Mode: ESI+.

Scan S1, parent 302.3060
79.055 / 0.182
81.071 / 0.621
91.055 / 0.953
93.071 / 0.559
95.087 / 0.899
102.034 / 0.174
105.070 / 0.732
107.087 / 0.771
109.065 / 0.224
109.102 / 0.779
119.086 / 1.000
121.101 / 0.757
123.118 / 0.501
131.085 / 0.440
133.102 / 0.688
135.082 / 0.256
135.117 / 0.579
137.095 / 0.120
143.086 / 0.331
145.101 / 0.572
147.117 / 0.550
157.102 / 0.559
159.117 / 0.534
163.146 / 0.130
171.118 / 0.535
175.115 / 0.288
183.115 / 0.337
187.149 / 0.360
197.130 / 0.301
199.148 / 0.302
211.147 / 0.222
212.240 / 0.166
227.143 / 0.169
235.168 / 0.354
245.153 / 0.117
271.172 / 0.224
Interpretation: Best ion formula, uncertain: C18H40NO2+.

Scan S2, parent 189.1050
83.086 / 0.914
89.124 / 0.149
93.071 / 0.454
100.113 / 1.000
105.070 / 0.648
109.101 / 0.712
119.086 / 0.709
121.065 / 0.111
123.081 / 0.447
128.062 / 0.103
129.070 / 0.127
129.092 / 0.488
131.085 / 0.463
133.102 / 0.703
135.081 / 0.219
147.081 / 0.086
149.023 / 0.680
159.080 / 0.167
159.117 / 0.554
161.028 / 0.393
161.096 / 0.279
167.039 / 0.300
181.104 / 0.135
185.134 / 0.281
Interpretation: By mass alone: 109.101 C8H13+, 100.113 C6H14N+, 93.071 C7H9+, 83.086 C6H11+.

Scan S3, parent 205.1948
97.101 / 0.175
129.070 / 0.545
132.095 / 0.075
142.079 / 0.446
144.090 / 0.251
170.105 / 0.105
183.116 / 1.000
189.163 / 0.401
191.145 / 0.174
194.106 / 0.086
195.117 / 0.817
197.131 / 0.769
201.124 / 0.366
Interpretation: By mass alone: 97.101 C7H13+.

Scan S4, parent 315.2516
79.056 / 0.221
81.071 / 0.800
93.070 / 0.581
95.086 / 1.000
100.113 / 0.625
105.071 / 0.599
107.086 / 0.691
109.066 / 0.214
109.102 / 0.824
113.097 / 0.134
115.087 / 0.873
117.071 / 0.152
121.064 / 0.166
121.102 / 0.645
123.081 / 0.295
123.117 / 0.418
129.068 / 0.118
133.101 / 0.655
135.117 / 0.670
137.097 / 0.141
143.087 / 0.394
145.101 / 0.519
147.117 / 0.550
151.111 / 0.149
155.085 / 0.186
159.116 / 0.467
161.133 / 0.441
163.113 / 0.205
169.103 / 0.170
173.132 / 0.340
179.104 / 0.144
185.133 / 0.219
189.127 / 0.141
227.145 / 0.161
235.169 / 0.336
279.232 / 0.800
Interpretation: By mass alone: 123.117 C9H15+, 115.087 C5H11N2O+, 113.097 C7H13O+, 109.102 C8H13+, 107.086 C8H11+, 105.071 C8H9+, 100.113 C6H14N+, 95.086 C7H11+, 93.070 C7H9+, 81.071 C6H9+.

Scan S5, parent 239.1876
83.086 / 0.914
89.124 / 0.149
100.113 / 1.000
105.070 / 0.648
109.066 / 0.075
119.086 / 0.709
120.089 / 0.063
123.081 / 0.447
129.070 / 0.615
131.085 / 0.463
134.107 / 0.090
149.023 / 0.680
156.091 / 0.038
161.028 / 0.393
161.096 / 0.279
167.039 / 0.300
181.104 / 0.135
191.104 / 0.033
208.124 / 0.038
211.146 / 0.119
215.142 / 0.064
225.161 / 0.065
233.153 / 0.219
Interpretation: By mass alone: 100.113 C6H14N+. Candidate ion formulas, none certain: C12H23N4O+ 0.26.

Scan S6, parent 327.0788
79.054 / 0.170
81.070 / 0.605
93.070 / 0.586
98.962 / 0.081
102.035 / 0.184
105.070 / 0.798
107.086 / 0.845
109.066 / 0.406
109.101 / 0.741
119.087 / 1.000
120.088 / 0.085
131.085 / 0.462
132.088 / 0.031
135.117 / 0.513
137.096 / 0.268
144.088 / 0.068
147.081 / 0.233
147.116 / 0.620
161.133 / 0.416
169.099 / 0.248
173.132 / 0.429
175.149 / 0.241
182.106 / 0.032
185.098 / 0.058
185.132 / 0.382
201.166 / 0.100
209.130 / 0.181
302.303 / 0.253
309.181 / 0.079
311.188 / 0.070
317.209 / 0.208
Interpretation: By mass alone: 119.087 C9H11+, 109.101 C8H13+, 109.066 C7H9O+, 107.086 C8H11+, 105.070 C8H9+, 102.035 C7H4N+, 93.070 C7H9+, 81.070 C6H9+, 79.054 C6H7+.

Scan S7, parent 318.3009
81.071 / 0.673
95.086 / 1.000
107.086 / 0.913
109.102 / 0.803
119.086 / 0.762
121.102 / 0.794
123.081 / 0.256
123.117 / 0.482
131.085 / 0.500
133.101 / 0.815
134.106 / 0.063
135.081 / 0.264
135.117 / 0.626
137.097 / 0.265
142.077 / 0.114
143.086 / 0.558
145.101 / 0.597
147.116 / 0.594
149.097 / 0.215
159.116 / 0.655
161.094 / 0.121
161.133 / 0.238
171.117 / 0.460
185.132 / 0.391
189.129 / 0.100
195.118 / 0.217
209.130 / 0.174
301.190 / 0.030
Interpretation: Best ion formula, uncertain: C18H40NO3+. (p = 0.61).
Annotated peaks: 81.071 C6H9+ | 95.086 C7H11+ | 107.086 C8H11+ | 109.102 C8H13+ | 119.086 C9H11+ | 121.102 C9H13+ | 123.081 C8H11O+ | 123.117 C9H15+ | 133.101 C10H13+ | 135.117 C10H15+ | 137.097 C9H13O+ | 161.133 C12H17+

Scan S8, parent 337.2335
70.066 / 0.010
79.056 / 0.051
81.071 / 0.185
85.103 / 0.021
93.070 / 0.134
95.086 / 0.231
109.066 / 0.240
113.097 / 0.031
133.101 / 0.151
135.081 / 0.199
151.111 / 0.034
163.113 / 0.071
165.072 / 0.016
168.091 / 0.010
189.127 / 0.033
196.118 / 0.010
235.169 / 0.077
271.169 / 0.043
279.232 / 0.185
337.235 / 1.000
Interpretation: By mass alone: 163.113 C11H15O+, 133.101 C10H13+, 113.097 C7H13O+, 95.086 C7H11+, 93.070 C7H9+, 81.071 C6H9+.

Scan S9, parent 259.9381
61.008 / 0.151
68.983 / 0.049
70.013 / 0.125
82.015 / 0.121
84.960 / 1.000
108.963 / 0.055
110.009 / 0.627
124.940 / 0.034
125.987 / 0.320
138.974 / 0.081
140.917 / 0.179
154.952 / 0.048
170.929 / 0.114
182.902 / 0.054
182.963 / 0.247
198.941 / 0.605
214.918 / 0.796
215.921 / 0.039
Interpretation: Reads as inorganic or metal-containing ion. (p = 0.65).

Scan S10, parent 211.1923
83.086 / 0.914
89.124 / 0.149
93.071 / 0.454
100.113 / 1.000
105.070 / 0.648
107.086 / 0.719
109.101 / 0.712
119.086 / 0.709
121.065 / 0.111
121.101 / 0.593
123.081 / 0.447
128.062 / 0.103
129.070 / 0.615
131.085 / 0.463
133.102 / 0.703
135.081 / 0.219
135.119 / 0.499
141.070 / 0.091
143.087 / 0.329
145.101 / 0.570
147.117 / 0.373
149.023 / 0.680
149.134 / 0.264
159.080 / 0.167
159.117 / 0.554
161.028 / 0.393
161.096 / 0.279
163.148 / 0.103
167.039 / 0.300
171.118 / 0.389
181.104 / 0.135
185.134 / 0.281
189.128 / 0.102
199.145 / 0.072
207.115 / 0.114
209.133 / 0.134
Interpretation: By mass alone: 100.113 C6H14N+.

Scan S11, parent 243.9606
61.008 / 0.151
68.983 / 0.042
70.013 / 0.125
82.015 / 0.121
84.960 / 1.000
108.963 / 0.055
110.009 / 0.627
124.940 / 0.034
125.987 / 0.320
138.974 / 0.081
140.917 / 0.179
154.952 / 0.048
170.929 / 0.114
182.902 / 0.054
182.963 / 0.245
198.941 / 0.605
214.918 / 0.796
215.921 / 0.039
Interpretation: Reads as inorganic or metal-containing ion. (p = 0.65).

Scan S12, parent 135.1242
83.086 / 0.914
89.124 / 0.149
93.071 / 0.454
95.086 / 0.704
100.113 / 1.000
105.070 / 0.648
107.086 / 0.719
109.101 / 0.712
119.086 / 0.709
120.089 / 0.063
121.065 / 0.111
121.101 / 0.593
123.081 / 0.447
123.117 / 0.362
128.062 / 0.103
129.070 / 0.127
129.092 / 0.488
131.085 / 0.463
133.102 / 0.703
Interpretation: No confident match or formula.

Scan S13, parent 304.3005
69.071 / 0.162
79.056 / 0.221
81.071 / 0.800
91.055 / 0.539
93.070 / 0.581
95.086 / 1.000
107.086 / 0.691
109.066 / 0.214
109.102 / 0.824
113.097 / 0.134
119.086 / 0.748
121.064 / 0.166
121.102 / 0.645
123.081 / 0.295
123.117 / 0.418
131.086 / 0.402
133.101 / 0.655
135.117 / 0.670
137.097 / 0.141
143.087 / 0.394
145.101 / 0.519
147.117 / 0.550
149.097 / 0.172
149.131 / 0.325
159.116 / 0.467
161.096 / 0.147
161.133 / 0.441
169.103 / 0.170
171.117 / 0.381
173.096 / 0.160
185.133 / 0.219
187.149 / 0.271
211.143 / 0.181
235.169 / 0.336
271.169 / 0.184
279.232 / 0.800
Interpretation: Candidate ion formulas, none certain: C21H38N+ 0.80. If C21H38N+: peaks explained: 161.133 C12H17+, 147.117 C11H15+, 145.101 C11H13+, 135.117 C10H15+, 133.101 C10H13+, 131.086 C10H11+, 123.117 C9H15+, 121.102 C9H13+, 119.086 C9H11+, 109.102 C8H13+, 107.086 C8H11+, 95.086 C7H11+, 93.070 C7H9+, 91.055 C7H7+, 81.071 C6H9+, 69.071 C5H9+.

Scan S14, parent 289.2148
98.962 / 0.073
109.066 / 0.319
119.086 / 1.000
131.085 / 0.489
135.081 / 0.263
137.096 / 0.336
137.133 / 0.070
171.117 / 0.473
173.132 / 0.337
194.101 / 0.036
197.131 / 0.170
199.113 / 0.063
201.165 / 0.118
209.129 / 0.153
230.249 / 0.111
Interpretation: By mass alone: 171.117 C13H15+, 137.133 C10H17+, 131.085 C10H11+, 109.066 C7H9O+.

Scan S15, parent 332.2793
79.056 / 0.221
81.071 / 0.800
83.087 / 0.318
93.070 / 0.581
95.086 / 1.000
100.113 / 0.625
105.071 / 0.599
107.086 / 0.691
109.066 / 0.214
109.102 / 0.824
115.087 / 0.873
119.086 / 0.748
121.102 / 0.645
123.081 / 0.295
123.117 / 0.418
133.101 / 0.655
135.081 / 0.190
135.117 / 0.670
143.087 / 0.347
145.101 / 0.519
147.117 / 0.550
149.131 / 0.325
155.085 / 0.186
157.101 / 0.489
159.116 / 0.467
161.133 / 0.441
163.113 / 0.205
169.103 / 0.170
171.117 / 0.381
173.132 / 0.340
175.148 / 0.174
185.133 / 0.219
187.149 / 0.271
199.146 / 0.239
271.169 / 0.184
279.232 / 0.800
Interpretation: Best ion formula, uncertain: C18H38NO4+. The call may need more than this one scan. (p = 0.70).
Annotated peaks: 81.071 C6H9+ | 93.070 C7H9+ | 95.086 C7H11+ | 105.071 C8H9+ | 107.086 C8H11+ | 109.102 C8H13+ | 119.086 C9H11+ | 121.102 C9H13+ | 123.081 C8H11O+ | 123.117 C9H15+ | 133.101 C10H13+ | 135.081 C9H11O+ | 135.117 C10H15+ | 143.087 C11H11+ | 145.101 C11H13+ | 147.117 C11H15+ | 157.101 C12H13+ | 161.133 C12H17+ | 163.113 C11H15O+ | 171.117 C13H15+ | 173.132 C13H17+ | 175.148 C13H19+ | 279.232 C18H31O2+ loss of 2 H2O + NH3

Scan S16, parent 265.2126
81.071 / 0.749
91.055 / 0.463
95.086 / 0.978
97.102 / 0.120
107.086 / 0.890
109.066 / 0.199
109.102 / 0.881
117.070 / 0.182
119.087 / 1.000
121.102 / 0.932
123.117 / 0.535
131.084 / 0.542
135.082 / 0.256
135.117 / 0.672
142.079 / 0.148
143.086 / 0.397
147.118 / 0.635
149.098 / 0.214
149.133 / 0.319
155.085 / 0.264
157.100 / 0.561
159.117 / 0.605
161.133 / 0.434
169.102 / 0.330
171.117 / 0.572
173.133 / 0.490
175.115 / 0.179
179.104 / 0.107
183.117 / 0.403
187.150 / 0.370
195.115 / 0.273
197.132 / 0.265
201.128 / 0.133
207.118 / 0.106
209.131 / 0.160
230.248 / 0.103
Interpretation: By mass alone: 97.102 C7H13+.
